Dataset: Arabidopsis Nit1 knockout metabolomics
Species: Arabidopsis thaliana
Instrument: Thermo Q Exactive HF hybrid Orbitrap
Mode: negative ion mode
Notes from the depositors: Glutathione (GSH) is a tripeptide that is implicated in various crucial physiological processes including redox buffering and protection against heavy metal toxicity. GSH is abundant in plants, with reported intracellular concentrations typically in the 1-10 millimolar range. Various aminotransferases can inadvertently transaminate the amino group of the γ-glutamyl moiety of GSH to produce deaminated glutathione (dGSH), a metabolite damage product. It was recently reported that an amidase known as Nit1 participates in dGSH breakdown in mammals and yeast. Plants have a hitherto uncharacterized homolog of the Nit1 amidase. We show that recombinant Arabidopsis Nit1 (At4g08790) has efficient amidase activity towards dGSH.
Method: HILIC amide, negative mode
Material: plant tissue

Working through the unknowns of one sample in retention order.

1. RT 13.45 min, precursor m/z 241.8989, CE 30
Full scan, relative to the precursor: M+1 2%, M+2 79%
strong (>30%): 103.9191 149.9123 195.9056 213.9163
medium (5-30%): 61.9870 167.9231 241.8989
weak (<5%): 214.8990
Reads as inorganic or metal-containing ion. (p = 0.80)

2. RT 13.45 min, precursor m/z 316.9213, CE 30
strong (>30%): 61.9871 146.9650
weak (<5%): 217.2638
Probably not a sample metabolite as such: salt cluster ion, N4O12Na3-. (p = 0.90)

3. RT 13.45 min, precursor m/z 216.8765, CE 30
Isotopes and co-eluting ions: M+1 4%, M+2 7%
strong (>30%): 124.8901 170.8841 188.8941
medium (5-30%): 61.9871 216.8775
Reads as inorganic or metal-containing ion. (p = 0.80)

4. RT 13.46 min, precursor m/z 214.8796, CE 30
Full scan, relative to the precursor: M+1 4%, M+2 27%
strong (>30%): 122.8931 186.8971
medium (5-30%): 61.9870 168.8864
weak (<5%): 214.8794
Reads as inorganic or metal-containing ion. (p = 0.80)

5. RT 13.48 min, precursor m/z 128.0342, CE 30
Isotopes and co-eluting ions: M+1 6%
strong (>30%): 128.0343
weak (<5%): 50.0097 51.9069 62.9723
Best ion formula, uncertain: C5H6NO3-. A better scan would help confirm this.

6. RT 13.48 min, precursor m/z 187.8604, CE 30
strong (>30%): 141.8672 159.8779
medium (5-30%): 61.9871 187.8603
Reads as inorganic or metal-containing ion. (p = 0.80)

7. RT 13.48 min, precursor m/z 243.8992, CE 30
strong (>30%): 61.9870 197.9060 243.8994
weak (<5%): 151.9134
Reads as inorganic or metal-containing ion. A better scan would help confirm this. (p = 0.78)

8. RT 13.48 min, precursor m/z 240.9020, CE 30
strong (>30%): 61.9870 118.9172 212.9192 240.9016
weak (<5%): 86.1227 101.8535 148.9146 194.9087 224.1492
Reads as inorganic or metal-containing ion. (p = 0.80)

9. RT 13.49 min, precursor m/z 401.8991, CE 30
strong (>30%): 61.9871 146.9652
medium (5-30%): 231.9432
Probably not a sample metabolite as such: salt cluster ion, N5O15Na4-. (p = 0.97)

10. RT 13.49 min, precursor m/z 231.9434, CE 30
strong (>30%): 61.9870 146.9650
Reads as inorganic or metal-containing ion. (p = 0.80)

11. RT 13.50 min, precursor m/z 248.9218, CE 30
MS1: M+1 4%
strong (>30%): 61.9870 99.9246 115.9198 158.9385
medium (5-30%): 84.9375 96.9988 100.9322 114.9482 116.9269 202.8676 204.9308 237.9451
Reads as inorganic or metal-containing ion. (p = 0.80)

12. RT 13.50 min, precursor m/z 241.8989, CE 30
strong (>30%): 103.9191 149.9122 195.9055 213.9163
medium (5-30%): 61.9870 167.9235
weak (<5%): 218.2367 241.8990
Reads as inorganic or metal-containing ion. (p = 0.80)

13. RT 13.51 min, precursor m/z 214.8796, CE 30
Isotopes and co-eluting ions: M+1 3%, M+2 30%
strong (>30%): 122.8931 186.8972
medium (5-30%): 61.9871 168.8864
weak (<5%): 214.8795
Reads as inorganic or metal-containing ion. (p = 0.80)

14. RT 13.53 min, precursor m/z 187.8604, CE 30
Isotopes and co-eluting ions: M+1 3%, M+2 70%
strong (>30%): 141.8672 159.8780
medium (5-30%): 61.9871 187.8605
Reads as inorganic or metal-containing ion. (p = 0.80)

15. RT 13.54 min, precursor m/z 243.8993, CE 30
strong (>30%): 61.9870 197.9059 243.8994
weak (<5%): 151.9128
Reads as inorganic or metal-containing ion. A better scan would help confirm this. (p = 0.78)

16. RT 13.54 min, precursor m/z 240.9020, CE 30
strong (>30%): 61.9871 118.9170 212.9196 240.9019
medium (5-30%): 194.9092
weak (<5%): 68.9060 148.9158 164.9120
Reads as inorganic or metal-containing ion. (p = 0.80)

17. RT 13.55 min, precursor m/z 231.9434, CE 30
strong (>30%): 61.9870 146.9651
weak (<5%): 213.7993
Probably not a sample metabolite as such: salt cluster ion, N3O9Na2-. (p = 0.97)

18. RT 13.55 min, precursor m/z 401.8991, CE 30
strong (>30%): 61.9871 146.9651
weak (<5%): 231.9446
Probably not a sample metabolite as such: salt cluster ion, N5O15Na4-. (p = 0.97)

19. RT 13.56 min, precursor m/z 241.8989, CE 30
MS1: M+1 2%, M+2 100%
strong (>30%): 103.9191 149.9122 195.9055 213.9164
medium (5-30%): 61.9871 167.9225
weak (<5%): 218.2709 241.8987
Reads as inorganic or metal-containing ion. (p = 0.80)
